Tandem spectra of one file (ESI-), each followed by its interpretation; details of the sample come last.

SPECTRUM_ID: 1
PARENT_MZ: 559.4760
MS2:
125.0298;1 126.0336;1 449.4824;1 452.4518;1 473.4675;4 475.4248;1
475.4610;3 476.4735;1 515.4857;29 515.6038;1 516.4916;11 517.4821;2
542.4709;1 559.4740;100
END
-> Likely formula C36H64O4 ([M-H]-, ion C36H63O4-). This scan alone may not settle the call. RT = 6.1 min Collision energy 20.
Fragment ions: 515.4857 = C35H63O2- (CO2 lost); 559.4740 = precursor

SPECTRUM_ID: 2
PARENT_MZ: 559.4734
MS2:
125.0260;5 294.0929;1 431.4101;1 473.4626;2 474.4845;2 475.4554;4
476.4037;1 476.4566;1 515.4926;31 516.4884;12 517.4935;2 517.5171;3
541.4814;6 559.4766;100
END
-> Composition C36H63O4-; not identified further. This scan alone may not settle the call. RT = 6.1 min Collision energy 20.

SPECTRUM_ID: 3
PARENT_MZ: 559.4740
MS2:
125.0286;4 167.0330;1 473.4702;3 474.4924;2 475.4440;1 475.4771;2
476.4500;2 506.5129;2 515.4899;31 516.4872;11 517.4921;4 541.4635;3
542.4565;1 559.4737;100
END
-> Composition C36H63O4-; not identified further. This scan alone may not settle the call. RT = 6.0 min Collision energy 20.

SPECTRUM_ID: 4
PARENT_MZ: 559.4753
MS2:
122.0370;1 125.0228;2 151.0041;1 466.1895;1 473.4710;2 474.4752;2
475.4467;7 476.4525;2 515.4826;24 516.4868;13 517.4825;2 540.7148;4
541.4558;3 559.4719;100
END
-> Composition C36H63O4-; not identified further. This scan alone may not settle the call. RT = 6.1 min Collision energy 20.

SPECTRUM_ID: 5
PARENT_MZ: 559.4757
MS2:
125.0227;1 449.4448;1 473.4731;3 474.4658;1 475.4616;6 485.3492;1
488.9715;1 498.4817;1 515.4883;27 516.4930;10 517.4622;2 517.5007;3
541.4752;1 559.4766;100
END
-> Composition C36H63O4-; not identified further. This scan alone may not settle the call. RT = 6.1 min Collision energy 20.

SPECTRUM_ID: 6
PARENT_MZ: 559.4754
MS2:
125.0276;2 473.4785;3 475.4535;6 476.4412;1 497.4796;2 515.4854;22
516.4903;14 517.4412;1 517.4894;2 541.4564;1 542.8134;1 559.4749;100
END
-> Likely formula C36H64O4 ([M-H]-, ion C36H63O4-). This scan alone may not settle the call. RT = 6.1 min Collision energy 20.
Fragment ions: 475.4535 = C32H59O2- (C4H4O2 lost); 515.4854 = C35H63O2- (CO2 lost); 559.4749 = precursor

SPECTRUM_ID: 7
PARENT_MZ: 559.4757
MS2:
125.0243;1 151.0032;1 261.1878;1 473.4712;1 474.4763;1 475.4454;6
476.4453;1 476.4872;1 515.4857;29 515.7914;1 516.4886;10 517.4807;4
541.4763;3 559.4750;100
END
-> Likely formula C36H64O4 ([M-H]-, ion C36H63O4-). This scan alone may not settle the call. RT = 6.1 min Collision energy 20.
Fragment ions: 473.4712 = C33H61O- (C3H2O3 lost); 515.4857 = C35H63O2- (CO2 lost); 559.4750 = precursor

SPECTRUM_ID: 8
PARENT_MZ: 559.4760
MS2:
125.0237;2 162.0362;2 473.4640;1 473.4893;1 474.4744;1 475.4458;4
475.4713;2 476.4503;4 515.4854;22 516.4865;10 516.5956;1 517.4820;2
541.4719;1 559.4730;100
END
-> Likely formula C36H64O4 ([M-H]-, ion C36H63O4-). This scan alone may not settle the call. RT = 6.1 min Collision energy 20.
Fragment ions: 125.0237 = C6H5O3-; 515.4854 = C35H63O2- (CO2 lost); 559.4730 = precursor

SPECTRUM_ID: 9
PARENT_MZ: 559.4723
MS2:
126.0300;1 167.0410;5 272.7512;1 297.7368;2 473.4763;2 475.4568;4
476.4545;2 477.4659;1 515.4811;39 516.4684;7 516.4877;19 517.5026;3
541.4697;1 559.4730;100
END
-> Likely formula C36H64O4 ([M-H]-, ion C36H63O4-). This scan alone may not settle the call. RT = 6.1 min Collision energy 20.
Fragment ions: 473.4763 = C33H61O- (C3H2O3 lost); 515.4811 = C35H63O2- (CO2 lost); 559.4730 = precursor

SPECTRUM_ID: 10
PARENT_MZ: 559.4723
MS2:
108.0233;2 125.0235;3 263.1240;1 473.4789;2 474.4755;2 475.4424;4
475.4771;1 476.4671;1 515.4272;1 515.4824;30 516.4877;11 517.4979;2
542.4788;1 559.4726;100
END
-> Likely formula C36H64O4 ([M-H]-, ion C36H63O4-). This scan alone may not settle the call. RT = 6.1 min Collision energy 20.
Fragment ions: 125.0235 = C6H5O3-; 515.4824 = C35H63O2- (CO2 lost); 559.4726 = precursor

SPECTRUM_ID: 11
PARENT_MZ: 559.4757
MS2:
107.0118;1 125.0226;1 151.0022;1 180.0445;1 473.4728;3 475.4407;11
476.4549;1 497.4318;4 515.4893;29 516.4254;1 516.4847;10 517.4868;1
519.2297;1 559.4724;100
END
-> Composition C36H63O4-; not identified further. This scan alone may not settle the call. RT = 6.1 min Collision energy 20.

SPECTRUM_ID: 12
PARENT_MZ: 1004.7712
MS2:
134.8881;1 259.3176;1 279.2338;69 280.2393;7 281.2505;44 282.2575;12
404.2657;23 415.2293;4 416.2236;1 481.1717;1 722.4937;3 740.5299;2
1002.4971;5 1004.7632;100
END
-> Likely formula C59H108NO9P ([M-H]-, ion C59H107NO9P-). RT = 6.0 min Collision energy 20.
Possible structures for C59H108NO9P [M-H]- (probability): 21% CCCCCCC=CC=CCCCCCCCC(=O)OCC(COP(=O)(O)OCCNC(=O)CCCCCCCCCC=CCCCCCC)OC(=O)CCCCCCCC=CCCCCCCCC; 79% not listed
Fragment ions: 279.2338 = C18H31O2-; 281.2505 = C18H33O2-; 415.2293 = C28H31O3-; 1004.7632 = precursor

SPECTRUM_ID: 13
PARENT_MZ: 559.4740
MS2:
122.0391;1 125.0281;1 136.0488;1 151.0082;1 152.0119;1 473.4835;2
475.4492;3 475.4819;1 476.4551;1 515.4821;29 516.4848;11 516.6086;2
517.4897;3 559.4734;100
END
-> Likely formula C36H64O4 ([M-H]-, ion C36H63O4-). This scan alone may not settle the call. RT = 6.1 min Collision energy 20.
Fragment ions: 475.4492 = C32H59O2- (C4H4O2 lost); 515.4821 = C35H63O2- (CO2 lost); 559.4734 = precursor

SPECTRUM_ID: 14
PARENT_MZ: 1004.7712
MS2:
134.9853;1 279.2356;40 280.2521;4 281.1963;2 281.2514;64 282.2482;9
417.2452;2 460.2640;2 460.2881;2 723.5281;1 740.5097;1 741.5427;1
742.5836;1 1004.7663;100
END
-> Best ion formula, uncertain: C59H107NO9P-. RT = 6.1 min Collision energy 20.

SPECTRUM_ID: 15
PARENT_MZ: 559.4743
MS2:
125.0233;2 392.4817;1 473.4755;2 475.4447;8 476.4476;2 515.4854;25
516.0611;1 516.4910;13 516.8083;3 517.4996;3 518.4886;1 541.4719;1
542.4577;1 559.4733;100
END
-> Composition C36H63O4-; not identified further. This scan alone may not settle the call. RT = 6.1 min Collision energy 20.

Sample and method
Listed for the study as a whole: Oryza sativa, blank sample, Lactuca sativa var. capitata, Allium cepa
Mass spectrometer: Waters Xevo G2 Q-Tof
Sample metadata: tissue: bulb; organism: Allium cepa
Study: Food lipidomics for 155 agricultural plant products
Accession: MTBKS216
